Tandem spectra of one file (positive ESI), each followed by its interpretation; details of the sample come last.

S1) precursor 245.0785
81.070 32 C6H9+
97.101 17
109.101 44 C8H13+
120.081 37
180.984 23
187.112 24
205.785 21
213.052 23 C11H10NaO3+
227.107 36
227.143 46
228.075 459 C12H13NaO3+•
245.078 999 precursor
Assignment: Likely formula C12H14O4 ([M+Na]+, ion C12H14NaO4+). (p = 0.77). Observed at 4.4 min.

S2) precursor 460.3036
83.086 202 C6H11+
98.984 231 H4O4P+
101.096 313 C6H13O+
125.000 132 C2H6O4P+
143.010 579 C2H8O5P+
197.057 139 C6H14O5P+
199.073 778 C6H16O5P+
243.099 739 C8H20O6P+
297.146 559
299.161 434 C12H28O6P+
315.156 329 C12H28O7P+
343.189 219 C14H32O7P+
397.235 259 C18H38O7P+
415.246 999 C18H40O8P+
Assignment: Likely formula C20H43O8P ([M+NH4]+, ion C20H47NO8P+). (p = 0.77). Observed at 4.5 min.

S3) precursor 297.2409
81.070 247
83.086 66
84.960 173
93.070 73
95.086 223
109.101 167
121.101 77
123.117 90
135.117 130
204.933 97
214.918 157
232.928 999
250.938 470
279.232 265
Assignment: Reads as inorganic or metal-containing ion. (p = 0.80). Observed at 4.4 min.

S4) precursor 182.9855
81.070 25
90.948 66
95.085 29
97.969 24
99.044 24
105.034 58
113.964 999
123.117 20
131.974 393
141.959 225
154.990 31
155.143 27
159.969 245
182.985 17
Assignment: Reads as inorganic or metal-containing ion. (p = 0.80). Observed at 4.2 min.

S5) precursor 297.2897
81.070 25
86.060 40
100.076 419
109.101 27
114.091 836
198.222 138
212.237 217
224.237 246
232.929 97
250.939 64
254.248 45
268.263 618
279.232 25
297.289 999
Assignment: Formula candidates: C18H37N2O+ (84% of fragment height). Observed at 4.5 min.

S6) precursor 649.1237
89.060 319 C4H9O2+
133.086 270
399.795 69
465.992 67
467.395 66
543.092 132 C29H19O11+
561.105 119 C29H21O12+
571.090 336 C30H19O12+
571.407 62
585.102 74 C31H21O12+
589.097 999 C30H21O13+
631.100 195
649.115 244 precursor
Assignment: Best ion formula, uncertain: C32H25O15+. This ion alone may not settle the call. (p = 0.61). Observed at 4.3 min.

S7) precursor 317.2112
81.070 61 C6H9+
95.086 71 C7H11+
107.085 44 C8H11+
109.101 62 C8H13+
123.117 68 C9H15+
215.143 144 C15H19O+
243.138 45 C16H19O2+
253.194 51 C19H25+
256.263 81
271.205 276 C19H27O+
281.268 286
299.201 69 C20H27O2+
302.032 248
317.211 999 precursor
Assignment: Composition C20H29O3+; not identified further. (p = 0.98). Observed at 4.5 min.
Ranked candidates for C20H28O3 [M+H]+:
0.29 Pisiferic acid, CC(C)c1cc2c(cc1O)C1(C(=O)O)CCCC(C)(C)C1CC2
0.23 CC(C)(O)c1ccc2c(c1)CCC1C(C)(C(=O)O)CCCC21C
0.09 4beta-Carboxy-19-nortotarol, CC(C)c1c(O)ccc2c1CCC1C(C)(C(=O)O)CCCC21C
0.06 6-Hydroxysugiol, CC(C)c1cc2c(cc1O)C1(C)CCCC(C)(C)C1C(O)C2=O
0.05 CC1=CCCC2C1(C)CCC(C(=O)O)C2(C)CCc1ccoc1
0.28 none of these

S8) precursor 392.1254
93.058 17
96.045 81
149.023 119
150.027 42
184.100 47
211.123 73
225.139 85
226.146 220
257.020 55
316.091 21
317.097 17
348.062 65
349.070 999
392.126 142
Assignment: Formula candidates: C16H21F3N3O3S+ (100% of fragment height). Observed at 4.3 min.

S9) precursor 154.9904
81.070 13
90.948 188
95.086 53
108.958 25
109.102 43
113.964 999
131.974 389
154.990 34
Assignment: Reads as iron adduct ion (FeC4H7N2O+). (p = 0.92). Observed at 4.3 min.

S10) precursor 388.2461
83.086 190 C6H11+
89.060 47 C4H9O2+
98.984 256 H4O4P+
101.096 239 C6H13O+
125.000 118 C2H6O4P+
143.010 375 C2H8O5P+
145.122 22
169.026 34
187.037 47 C4H12O6P+
199.073 161 C6H16O5P+
225.089 31
243.099 999 C8H20O6P+
299.161 43 C12H28O6P+
343.188 750 C14H32O7P+
Assignment: Likely formula C16H35O7P ([M+NH4]+, ion C16H39NO7P+). (p = 0.84). Observed at 4.1 min.
Ranked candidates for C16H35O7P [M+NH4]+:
0.10 CCCCOCCOP(=O)(OCCOCC)OCCOCCCC (in silico)
0.90 none of these

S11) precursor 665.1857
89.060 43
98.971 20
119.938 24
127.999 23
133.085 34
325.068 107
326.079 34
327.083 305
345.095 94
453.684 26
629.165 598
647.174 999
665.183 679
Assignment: Neutral losses: H2O to 647.174, 2 H2O to 629.165. Formula candidates: C33H30N4NaO10+ (89% of fragment height). Observed at 4.0 min.

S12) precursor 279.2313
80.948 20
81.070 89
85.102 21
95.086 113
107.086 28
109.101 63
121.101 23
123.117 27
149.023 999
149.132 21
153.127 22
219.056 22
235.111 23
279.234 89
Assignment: Composition C18H31O2+; not identified further. Some main peaks are unassigned, so the spectrum may be mixed. Observed at 4.4 min.

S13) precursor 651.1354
89.060 171 C4H9O2+
133.086 73 C6H13O3+
365.171 163
455.075 77 C26H15O8+
483.069 75 C27H15O9+
527.097 79 C29H19O10+
555.092 203 C30H19O11+
563.113 90
573.103 382 C30H21O12+
589.094 87
591.113 999 C30H23O13+
615.111 155 C32H23O13+
633.125 235 C32H25O14+
651.135 348 precursor
Assignment: Likely formula C32H26O15 ([M+H]+, ion C32H27O15+). (p = 0.74). Observed at 4.1 min.

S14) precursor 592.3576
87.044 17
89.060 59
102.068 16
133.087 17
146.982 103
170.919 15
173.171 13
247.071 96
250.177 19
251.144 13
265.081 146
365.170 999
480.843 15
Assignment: Fragments with one fitting formula: 89.060 C4H9O2+. Formula candidates: C27H56NNaO9P+ (89% of fragment height). Observed at 4.1 min.

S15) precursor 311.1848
81.070 24
95.086 16
109.101 27
111.044 33
153.055 67 C8H9O3+
181.050 43 C9H9O4+
191.107 49 C12H15O2+
209.117 999 C12H17O3+
237.112 819 C13H17O4+
255.123 191 C13H19O5+
293.174 93 C17H25O4+
293.210 45
293.243 17
311.184 98 precursor
Assignment: Likely formula C17H26O5 ([M+H]+, ion C17H27O5+). (p = 0.83). Observed at 4.6 min.

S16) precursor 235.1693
81.070 65 C6H9+
95.086 103 C7H11+
107.085 42 C8H11+
119.086 90 C9H11+
121.101 71 C9H13+
125.096 44 C8H13O+
175.148 73 C13H19+
179.107 224 C11H15O2+
189.164 183 C14H21+
207.175 95 C14H23O+
217.123 117
217.159 91 C15H21O+
217.195 89
235.169 999 precursor
Assignment: Likely formula C15H22O2 ([M+H]+, ion C15H23O2+). (p = 0.80). Observed at 4.6 min.
Ranked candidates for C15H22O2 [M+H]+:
0.46 Valerenic acid, CC(=CC1CCC(C)C2CCC(C)=C12)C(=O)O
0.10 Polygodial, CC1(C)CCCC2(C)C(C=O)C(C=O)=CCC12
0.04 CC1=C2CCC(C(=O)O)C23CCC(C3)C1(C)C
0.40 none of these

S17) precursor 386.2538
87.044 350 C4H7O2+
89.060 35
100.892 28
121.065 312 C8H9O+
131.896 27
133.086 28
135.081 39
163.075 121 C10H11O2+
177.127 465 C12H17O+ from *Cc1cc(C)c(O)c(C(C)(C)C)c1
207.102 999 C12H15O3+
263.163 237
307.322 28
313.166 196 C16H25O6+ from *c1cc(CCC(=O)OCCOCCOCCO)cc(C)c1O
345.241 36
Assignment: [M+NH4]+ of C20H32O6, probably Cc1cc(CCC(=O)OCCOCCOCCO)cc(C(C)(C)C)c1O. Likely class: Benzene and substituted derivatives. (p = 0.72). Observed at 4.3 min.
Ranked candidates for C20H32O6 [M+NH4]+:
0.72 Cc1cc(CCC(=O)OCCOCCOCCO)cc(C(C)(C)C)c1O
0.28 none of these

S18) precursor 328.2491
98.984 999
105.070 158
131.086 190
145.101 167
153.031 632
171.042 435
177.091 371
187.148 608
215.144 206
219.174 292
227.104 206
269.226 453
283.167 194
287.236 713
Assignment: Fragments with one fitting formula: 105.070 C8H9+. Observed at 4.1 min.

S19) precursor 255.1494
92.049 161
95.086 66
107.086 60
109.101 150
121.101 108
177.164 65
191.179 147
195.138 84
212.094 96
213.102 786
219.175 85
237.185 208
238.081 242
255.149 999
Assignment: Neutral losses: C3H6 to 213.102. Fragments with one fitting formula: 121.101 C9H13+, 109.101 C8H13+, 107.086 C8H11+, 95.086 C7H11+, 92.049 C6H6N+. Observed at 4.6 min.

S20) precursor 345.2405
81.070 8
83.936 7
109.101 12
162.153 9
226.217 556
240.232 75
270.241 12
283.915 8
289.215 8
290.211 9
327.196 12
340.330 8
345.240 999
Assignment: Composition C20H34NaO3+; not identified further. This ion alone may not settle the call. Observed at 4.1 min.

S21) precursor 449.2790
93.070 21
95.086 165 C7H11+
105.070 80 C8H9+
127.112 16
150.091 56 C9H12NO+
163.112 681 C11H15O+
178.086 57 C10H12NO2+
196.097 58 C10H14NO3+
270.149 999 C17H20NO2+
287.175 776 C17H23N2O2+
288.159 468 C17H22NO3+
413.309 15
431.314 15
449.281 246 precursor
Assignment: Likely formula C28H36N2O3 ([M+H]+, ion C28H37N2O3+). (p = 0.74). Observed at 4.5 min.

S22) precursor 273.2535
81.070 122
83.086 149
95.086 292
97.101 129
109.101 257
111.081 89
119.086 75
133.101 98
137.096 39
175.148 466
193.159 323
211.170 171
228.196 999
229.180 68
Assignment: Neutral losses: C2H7N to 228.196. Fragments with one fitting formula: 109.101 C8H13+, 97.101 C7H13+, 95.086 C7H11+, 83.086 C6H11+, 81.070 C6H9+. Formula candidates: C15H33N2O2+ (71% of fragment height). Observed at 4.1 min.

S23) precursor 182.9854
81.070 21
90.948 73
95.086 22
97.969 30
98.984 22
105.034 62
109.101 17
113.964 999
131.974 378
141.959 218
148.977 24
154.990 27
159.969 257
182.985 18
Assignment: Reads as inorganic or metal-containing ion. (p = 0.80). Observed at 4.6 min.

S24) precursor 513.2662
111.044 19 C6H7O2+
116.139 11
122.945 12
129.054 48 C6H9O3+
183.102 18 C10H15O3+
201.112 23 C10H17O4+
205.201 13
241.104 69 C10H18NaO5+
295.150 135
299.738 13
331.329 12
441.209 100 C20H34NaO9+
513.267 999 precursor
Assignment: Likely formula C24H42O10 ([M+Na]+, ion C24H42NaO10+). (p = 0.91). Observed at 4.2 min.
Ranked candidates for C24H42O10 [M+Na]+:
0.14 O=C(CCCCC(=O)OCCCCOC(=O)CCCCC(=O)OCCCCO)OCCCCO
0.86 none of these

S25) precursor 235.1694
95.086 79 C7H11+
105.070 37 C8H9+
107.086 91 C8H11+
119.085 36 C9H11+
121.101 25 C9H13+
147.117 35 C11H15+
159.117 30 C12H15+
175.112 36 C12H15O+
179.107 200 C11H15O2+
217.087 41
217.122 35
217.159 42 C15H21O+
217.195 100
235.169 999 precursor
Assignment: Likely formula C15H22O2 ([M+H]+, ion C15H23O2+). (p = 0.84). Observed at 4.2 min.

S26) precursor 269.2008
95.086 18
211.123 358 C14H15N2+
226.147 999 C15H18N2+•
269.201 105 precursor
Assignment: Likely formula C18H24N2 ([M+H]+, ion C18H25N2+). (p = 0.89). Observed at 4.1 min.
Ranked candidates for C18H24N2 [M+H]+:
0.14 4-N-phenyl-1-N,4-N-di(propan-2-yl)benzene-1,4-diamine, CC(C)Nc1ccc(N(c2ccccc2)C(C)C)cc1
0.03 4-tert-butyl-2-(4-tert-butyl-2-pyridinyl)pyridine, CC(C)(C)c1ccnc(-c2cc(C(C)(C)C)ccn2)c1
0.83 none of these

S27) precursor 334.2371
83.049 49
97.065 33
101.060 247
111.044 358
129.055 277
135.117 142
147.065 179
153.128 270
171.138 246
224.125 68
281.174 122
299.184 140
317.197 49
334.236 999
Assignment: Formula candidates: C20H32NO3+ (69% of fragment height). Assuming C20H32NO3+: peaks explained: 171.138 C10H19O2+, 153.128 C10H17O+, 135.117 C10H15+, 129.055 C6H9O3+, 111.044 C6H7O2+, 101.060 C5H9O2+, 97.065 C6H9O+, 83.049 C5H7O+. Observed at 4.2 min.

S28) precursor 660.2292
201.055 469 C12H9O3+
227.070 95 C14H11O3+
241.086 197 C15H13O3+
243.065 250 C14H11O4+
258.052 65
259.060 63 C14H11O5+
261.076 252 C14H13O5+
269.081 53 C16H13O4+
285.075 45 C16H13O5+
287.091 999 C16H15O5+
289.070 92 C15H13O6+
303.086 41 C16H15O6+
304.093 173 C16H16O6+•
305.101 252 C16H17O6+
Assignment: Best ion formula, uncertain: C32H38NO14+. (p = 0.59). Observed at 4.0 min.

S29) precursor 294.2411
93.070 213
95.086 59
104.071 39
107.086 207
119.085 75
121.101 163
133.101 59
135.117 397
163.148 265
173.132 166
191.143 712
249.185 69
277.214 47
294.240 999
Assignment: Fragments with one fitting formula: 163.148 C12H19+, 135.117 C10H15+, 133.101 C10H13+, 121.101 C9H13+, 119.085 C9H11+, 107.086 C8H11+, 104.071 C4H10NO2+, 95.086 C7H11+, 93.070 C7H9+. Observed at 4.5 min.

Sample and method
Sample origin: Amycolatopsis
Mass spectrometer: Q-Exactive
Preparation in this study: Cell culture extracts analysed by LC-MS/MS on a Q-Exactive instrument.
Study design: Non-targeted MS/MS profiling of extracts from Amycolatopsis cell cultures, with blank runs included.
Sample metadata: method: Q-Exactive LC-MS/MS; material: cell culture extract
Dataset: Amycolatopsis Extracts
Repository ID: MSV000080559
